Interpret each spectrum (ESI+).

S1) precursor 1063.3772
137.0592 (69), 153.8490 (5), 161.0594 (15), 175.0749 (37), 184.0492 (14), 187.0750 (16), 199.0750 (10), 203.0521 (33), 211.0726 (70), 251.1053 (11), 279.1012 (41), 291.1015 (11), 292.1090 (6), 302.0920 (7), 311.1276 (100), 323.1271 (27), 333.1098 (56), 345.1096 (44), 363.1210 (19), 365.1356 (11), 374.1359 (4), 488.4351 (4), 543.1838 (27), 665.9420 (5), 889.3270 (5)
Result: [2M+Na]+ of C26H32O11; a weak lead is Dehydrodiconiferyl alcohol 4-O-beta-D-glucopyranoside, COc1cc(C2Oc3c(OC)cc(C=CCO)cc3C2CO)ccc1OC1OC(CO)C(O)C(O)C1O or something close to it. Likely class: 2-arylbenzofuran flavonoids. Another ion of the same compound would help confirm this. Estimated probability 0.60. Eluted at 9.5 min.
Peaks: 137.0592: C8H9O2+ | 161.0594: C10H9O2+ | 175.0749: C11H11O2+ | 184.0492: C10H9NaO2+• | 187.0750: C12H11O2+ | 199.0750: C13H11O2+ | 203.0521: C6H12NaO6+ | 211.0726: C12H12NaO2+ | 251.1053: C17H15O2+ | 279.1012: C18H15O3+ | 291.1015: C19H15O3+ | 311.1276: C19H19O4+ | 323.1271: C20H19O4+ | 363.1210: C22H19O5+ | 365.1356: C20H22NaO5+

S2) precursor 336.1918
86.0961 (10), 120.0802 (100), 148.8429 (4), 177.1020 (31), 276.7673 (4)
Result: C17H26N3O4+; most likely C17H25N3O4 as [M+H]+. No structure assigned. Estimated probability 0.99. Eluted at 9.2 min.
Possible structures for C17H25N3O4 [M+H]+ (probability): Gly-Phe-Leu, CC(C)CC(NC(=O)C(Cc1ccccc1)NC(=O)CN)C(=O)O 20% | Gly-Phe-Ile, CCC(C)C(NC(=O)C(Cc1ccccc1)NC(=O)CN)C(=O)O 6% | Phe-Gly-Leu, CC(C)CC(NC(=O)CNC(=O)C(N)Cc1ccccc1)C(=O)O 3% | not listed 71%
Peaks: 86.0961: C5H12N+ | 120.0802: C8H10N+ | 177.1020: C10H13N2O+

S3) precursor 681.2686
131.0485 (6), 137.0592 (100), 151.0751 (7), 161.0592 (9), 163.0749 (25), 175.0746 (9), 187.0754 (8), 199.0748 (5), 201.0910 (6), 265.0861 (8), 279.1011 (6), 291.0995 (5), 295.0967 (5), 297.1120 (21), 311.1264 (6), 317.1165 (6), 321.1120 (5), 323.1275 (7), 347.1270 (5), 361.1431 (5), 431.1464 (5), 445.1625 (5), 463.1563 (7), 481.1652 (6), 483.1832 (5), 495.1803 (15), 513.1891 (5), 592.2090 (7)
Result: Fragments with one fitting formula: 151.0751 C9H11O2+, 137.0592 C8H9O2+. No formula scored well. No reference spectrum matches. Eluted at 9.5 min.

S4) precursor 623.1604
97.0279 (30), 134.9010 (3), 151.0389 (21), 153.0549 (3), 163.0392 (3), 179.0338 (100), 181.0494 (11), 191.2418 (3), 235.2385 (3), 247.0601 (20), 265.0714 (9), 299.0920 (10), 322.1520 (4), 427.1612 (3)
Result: C28H31O16+; most likely C28H30O16 as [M+H]+. No structure assigned. Likely class: Tannins. Estimated probability 0.80. Eluted at 9.0 min.
Peaks: 97.0279: C5H5O2+ | 151.0389: C8H7O3+ | 179.0338: C9H7O4+ | 181.0494: C9H9O4+ | 247.0601: C13H11O5+

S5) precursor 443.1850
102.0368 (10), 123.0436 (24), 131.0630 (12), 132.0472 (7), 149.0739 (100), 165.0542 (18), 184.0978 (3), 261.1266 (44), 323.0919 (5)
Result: Tentative formulas, best first: C20H31N2O7S+, score 0.75. Under C20H31N2O7S+: fragment formulas: 165.0542 C9H9O3+, 149.0739 C5H13N2OS+, 132.0472 C5H10NOS+, 131.0630 C5H11N2S+, 123.0436 C7H7O2+, 102.0368 C4H8NS+. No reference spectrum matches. Eluted at 8.9 min.

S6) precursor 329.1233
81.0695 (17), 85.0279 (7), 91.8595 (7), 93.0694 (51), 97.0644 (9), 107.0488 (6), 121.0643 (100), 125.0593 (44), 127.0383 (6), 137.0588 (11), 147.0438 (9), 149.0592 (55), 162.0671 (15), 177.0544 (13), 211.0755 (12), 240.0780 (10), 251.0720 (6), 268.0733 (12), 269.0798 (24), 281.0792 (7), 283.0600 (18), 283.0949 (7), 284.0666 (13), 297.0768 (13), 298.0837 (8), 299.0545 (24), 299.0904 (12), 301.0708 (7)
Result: Composition C15H21O8+; not identified further. Estimated probability 0.99. Eluted at 9.3 min.
Possible structures for C15H22O9 [M+H-H2O]+ (probability): aucubin, OCC1=CC(O)C2C=COC(OC3OC(CO)C(O)C(O)C3O)C12 30% | not listed 70%
Peaks: 81.0695: C6H9+ | 85.0279: C4H5O2+ | 93.0694: C7H9+ | 97.0644: C6H9O+ | 107.0488: C7H7O+ | 121.0643: C8H9O+ | 125.0593: C7H9O2+ | 127.0383: C6H7O3+ | 137.0588: C8H9O2+ | 147.0438: C9H7O2+ | 149.0592: C9H9O2+ | 162.0671: C10H10O2+• | 177.0544: C10H9O3+ | 211.0755: C14H11O2+ | 240.0780: C15H12O3+•

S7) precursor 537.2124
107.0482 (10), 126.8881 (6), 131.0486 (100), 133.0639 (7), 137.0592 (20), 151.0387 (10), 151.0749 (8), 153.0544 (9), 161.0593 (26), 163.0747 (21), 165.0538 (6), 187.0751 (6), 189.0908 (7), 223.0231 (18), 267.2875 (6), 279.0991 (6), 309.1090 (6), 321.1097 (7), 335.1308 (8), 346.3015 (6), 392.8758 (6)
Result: Fragments with one fitting formula: 153.0544 C8H9O3+, 151.0749 C9H11O2+, 137.0592 C8H9O2+, 133.0639 C9H9O+. No formula scored well. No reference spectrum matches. Eluted at 9.2 min.

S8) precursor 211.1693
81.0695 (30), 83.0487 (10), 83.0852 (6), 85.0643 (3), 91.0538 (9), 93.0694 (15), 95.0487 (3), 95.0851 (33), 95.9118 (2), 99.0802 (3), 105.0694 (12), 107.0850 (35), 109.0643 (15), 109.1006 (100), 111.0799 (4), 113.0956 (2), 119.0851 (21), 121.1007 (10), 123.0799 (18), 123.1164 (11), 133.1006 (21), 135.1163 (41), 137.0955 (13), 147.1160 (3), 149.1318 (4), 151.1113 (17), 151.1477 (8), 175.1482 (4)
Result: C13H23O2+; most likely C13H22O2 as [M+H]+. No structure assigned. Estimated probability 0.81. Eluted at 9.1 min.
Peaks: 81.0695: C6H9+ | 83.0487: C5H7O+ | 83.0852: C6H11+ | 91.0538: C7H7+ | 93.0694: C7H9+ | 95.0851: C7H11+ | 105.0694: C8H9+ | 107.0850: C8H11+ | 109.0643: C7H9O+ | 109.1006: C8H13+ | 111.0799: C7H11O+ | 121.1007: C9H13+ (loss of C4H10O2) | 123.0799: C8H11O+ (loss of C5H12O) | 123.1164: C9H15+ (loss of C4H8O2) | 133.1006: C10H13+ (loss of C3H10O2) | 135.1163: C10H15+ (loss of C3H8O2) | 137.0955: C9H13O+ (loss of C4H10O) | 151.1113: C10H15O+ (loss of C3H8O) | 151.1477: C11H19+ (loss of C2H4O2) | 175.1482: C13H19+ (loss of 2 H2O)

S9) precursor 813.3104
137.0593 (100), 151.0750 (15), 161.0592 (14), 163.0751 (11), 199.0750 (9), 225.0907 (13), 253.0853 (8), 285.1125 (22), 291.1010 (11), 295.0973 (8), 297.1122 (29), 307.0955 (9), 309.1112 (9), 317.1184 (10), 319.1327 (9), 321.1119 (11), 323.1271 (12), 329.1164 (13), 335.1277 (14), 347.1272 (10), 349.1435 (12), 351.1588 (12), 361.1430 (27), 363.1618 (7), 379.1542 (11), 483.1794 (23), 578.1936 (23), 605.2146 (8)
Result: Fragments with one fitting formula: 151.0750 C9H11O2+, 137.0593 C8H9O2+. No formula scored well. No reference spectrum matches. Eluted at 9.5 min.

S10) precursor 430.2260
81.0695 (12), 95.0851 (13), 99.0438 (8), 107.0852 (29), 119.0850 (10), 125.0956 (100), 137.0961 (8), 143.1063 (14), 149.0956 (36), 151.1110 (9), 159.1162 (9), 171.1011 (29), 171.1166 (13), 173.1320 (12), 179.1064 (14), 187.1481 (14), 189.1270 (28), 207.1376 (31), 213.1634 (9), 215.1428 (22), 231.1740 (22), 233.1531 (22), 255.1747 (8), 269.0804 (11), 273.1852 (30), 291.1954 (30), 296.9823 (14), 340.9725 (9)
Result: Fragments with one fitting formula: 173.1320 C13H17+, 171.1166 C13H15+, 171.1011 C9H15O3+, 159.1162 C12H15+, 151.1110 C10H15O+, 149.0956 C10H13O+, 143.1063 C8H15O2+, 137.0961 C9H13O+, 125.0956 C8H13O+, 119.0850 C9H11+, 107.0852 C8H11+, 99.0438 C5H7O2+, 95.0851 C7H11+, 81.0695 C6H9+. No formula scored well. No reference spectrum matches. Eluted at 9.0 min.

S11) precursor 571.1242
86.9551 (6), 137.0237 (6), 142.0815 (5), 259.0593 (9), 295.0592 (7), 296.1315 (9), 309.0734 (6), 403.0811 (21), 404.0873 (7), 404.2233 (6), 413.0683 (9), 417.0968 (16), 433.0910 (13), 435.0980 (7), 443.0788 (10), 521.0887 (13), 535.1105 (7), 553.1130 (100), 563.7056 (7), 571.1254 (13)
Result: Tentative formulas, best first: C29H25ClN2NaO7+, score 0.15. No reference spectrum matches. Eluted at 9.2 min.

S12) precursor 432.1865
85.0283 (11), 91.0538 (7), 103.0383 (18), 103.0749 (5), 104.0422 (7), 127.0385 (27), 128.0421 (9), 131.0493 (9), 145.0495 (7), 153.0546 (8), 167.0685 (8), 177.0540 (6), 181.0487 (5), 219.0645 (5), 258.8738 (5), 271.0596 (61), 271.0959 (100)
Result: Best ion formula, uncertain: C19H30NO10+. Estimated probability 0.51. Eluted at 9.4 min.
Peaks: 85.0283: C4H5O2+ | 91.0538: C7H7+ | 103.0383: C4H7O3+ | 103.0749: C5H11O2+ | 127.0385: C6H7O3+ | 131.0493: C9H7O+ | 145.0495: C6H9O4+ | 153.0546: C8H9O3+ | 177.0540: C10H9O3+ | 181.0487: C9H9O4+ | 219.0645: C12H11O4+ | 271.0959: C16H15O4+

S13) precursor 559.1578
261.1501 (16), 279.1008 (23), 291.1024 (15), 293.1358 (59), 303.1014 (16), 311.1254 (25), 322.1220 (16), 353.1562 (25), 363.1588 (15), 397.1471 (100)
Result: [M+K]+ of C26H32O11; a weak lead is Dehydrodiconiferyl alcohol 4-O-beta-D-glucopyranoside, COc1cc(C2Oc3c(OC)cc(C=CCO)cc3C2CO)ccc1OC1OC(CO)C(O)C(O)C1O or something close to it. Likely class: 2-arylbenzofuran flavonoids. Another ion of the same compound would help confirm this. Estimated probability 0.60. Eluted at 9.5 min.
Peaks: 279.1008: C18H15O3+ | 303.1014: C20H15O3+ | 311.1254: C14H24KO5+ | 363.1588: C23H23O4+ | 397.1471: C19H25O9+

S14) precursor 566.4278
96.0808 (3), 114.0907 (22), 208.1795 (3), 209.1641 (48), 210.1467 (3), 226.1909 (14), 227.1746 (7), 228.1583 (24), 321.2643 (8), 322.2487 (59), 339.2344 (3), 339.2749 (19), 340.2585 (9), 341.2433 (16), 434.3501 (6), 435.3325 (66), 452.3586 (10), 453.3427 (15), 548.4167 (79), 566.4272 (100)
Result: Tentatively O=C1CCCCCNC(=O)CCCCCNC(=O)CCCCCNC(=O)CCCCCNC(=O)CCCCCN1 (C30H55N5O5, [M+H]+). Estimated probability 0.58. Eluted at 9.1 min.
Possible structures for C30H55N5O5 [M+H]+ (probability): O=C1CCCCCNC(=O)CCCCCNC(=O)CCCCCNC(=O)CCCCCNC(=O)CCCCCN1 58% | not listed 42%
Peaks: 114.0907: C6H12NO+ | 209.1641: C12H21N2O+ | 226.1909: C12H24N3O+ | 227.1746: C12H23N2O2+ | 228.1583: C12H22NO3+ | 321.2643: C18H33N4O+ | 322.2487: C18H32N3O2+ | 339.2749: C18H35N4O2+ | 340.2585: C18H34N3O3+ | 452.3586: C24H46N5O3+ | 453.3427: C24H45N4O4+ | 548.4167: C30H54N5O4+ (loss of H2O) | 566.4272: C30H56N5O5+ (precursor)

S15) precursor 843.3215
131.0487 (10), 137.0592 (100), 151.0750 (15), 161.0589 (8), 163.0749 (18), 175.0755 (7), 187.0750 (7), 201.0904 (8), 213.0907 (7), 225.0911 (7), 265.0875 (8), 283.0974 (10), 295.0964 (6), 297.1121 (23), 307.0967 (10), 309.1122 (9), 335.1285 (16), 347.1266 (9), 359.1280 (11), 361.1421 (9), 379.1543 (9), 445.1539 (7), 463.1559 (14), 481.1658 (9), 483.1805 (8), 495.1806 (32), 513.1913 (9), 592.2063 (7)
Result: Fragments with one fitting formula: 151.0750 C9H11O2+, 137.0592 C8H9O2+. No formula scored well. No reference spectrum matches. Eluted at 9.5 min.

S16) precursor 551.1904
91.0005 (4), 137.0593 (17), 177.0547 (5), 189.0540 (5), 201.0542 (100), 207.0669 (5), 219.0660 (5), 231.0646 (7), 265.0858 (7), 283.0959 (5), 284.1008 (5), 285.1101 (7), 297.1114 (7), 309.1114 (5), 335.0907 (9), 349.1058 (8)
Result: Fragments with one fitting formula: 137.0593 C8H9O2+. Tentative formulas, best first: C29H28N4NaO6+, score 0.11. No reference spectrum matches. Eluted at 9.3 min.

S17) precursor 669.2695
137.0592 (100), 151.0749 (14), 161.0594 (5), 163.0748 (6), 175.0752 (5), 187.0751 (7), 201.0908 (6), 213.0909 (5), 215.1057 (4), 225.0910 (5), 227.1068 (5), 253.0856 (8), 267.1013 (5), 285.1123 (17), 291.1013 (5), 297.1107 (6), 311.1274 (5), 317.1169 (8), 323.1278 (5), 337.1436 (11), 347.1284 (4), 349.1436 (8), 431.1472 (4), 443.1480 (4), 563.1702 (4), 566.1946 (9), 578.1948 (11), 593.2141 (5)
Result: Best ion formula, uncertain: C39H41O10+. Estimated probability 0.63. Eluted at 9.5 min.
Peaks: 137.0592: C8H9O2+ | 151.0749: C9H11O2+ | 161.0594: C10H9O2+ | 163.0748: C10H11O2+ | 175.0752: C11H11O2+ | 187.0751: C12H11O2+ | 201.0908: C13H13O2+ | 213.0909: C14H13O2+ | 215.1057: C14H15O2+ | 225.0910: C15H13O2+ | 227.1068: C15H15O2+ | 253.0856: C16H13O3+ | 267.1013: C17H15O3+ | 291.1013: C19H15O3+ | 297.1107: C18H17O4+ | 311.1274: C19H19O4+ | 317.1169: C21H17O3+ | 431.1472: C26H23O6+ | 443.1480: C27H23O6+ | 593.2141: C36H33O8+ (loss of C3H8O2)

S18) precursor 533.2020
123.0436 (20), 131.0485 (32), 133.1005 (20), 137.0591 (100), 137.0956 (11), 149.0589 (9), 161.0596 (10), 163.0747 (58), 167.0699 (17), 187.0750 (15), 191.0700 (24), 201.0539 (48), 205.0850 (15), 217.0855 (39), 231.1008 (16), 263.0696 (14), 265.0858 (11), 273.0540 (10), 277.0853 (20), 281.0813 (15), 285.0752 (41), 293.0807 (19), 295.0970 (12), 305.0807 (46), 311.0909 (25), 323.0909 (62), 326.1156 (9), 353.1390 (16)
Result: C27H33O11+; most likely C27H32O11 as [M+H]+. No structure assigned. Estimated probability 0.82. Eluted at 8.9 min.
Peaks: 123.0436: C7H7O2+ | 131.0485: C9H7O+ | 133.1005: C10H13+ | 137.0591: C8H9O2+ | 137.0956: C9H13O+ | 149.0589: C9H9O2+ | 161.0596: C10H9O2+ | 163.0747: C10H11O2+ | 167.0699: C9H11O3+ | 187.0750: C12H11O2+ | 191.0700: C11H11O3+ | 201.0539: C12H9O3+ | 205.0850: C12H13O3+ | 217.0855: C13H13O3+ | 231.1008: C14H15O3+ | 263.0696: C17H11O3+ | 265.0858: C17H13O3+ | 277.0853: C18H13O3+ | 285.0752: C16H13O5+ | 293.0807: C18H13O4+ | 311.0909: C18H15O5+ | 323.0909: C19H15O5+

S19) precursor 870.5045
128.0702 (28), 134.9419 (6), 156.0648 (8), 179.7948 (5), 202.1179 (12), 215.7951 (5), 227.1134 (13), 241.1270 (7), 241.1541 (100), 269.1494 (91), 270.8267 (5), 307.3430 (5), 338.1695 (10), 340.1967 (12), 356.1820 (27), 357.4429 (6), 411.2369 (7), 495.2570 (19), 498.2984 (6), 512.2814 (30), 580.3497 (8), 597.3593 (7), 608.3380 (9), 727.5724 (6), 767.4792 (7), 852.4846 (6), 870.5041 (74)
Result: Fragments with one fitting formula: 156.0648 C7H10NO3+, 128.0702 C6H10NO2+. No formula scored well. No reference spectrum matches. Eluted at 9.5 min.

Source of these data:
Species: Sorghum bicolor
MS platform: Orbitrap Fusion
Sample metadata: method: HSS T3 reversed-phase LC, positive ESI, Orbitrap Fusion; material: root; strain: accession PI29
Dataset: Sorghum Root Metabolomics
